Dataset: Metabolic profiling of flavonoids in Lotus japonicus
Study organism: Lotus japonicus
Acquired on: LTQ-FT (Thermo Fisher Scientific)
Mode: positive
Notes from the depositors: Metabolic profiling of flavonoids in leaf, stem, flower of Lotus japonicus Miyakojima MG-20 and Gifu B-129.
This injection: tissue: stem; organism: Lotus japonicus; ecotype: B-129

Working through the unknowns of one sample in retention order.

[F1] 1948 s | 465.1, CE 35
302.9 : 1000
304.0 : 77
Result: Ion formula probably C21H21O12+. This scan alone may not settle the call.

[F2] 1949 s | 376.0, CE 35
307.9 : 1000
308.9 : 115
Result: Ion formula probably C15H17Cl3N3O2+. This scan alone may not settle the call.

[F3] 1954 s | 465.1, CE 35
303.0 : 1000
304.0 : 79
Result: Ion formula probably C21H21O12+. This scan alone may not settle the call.
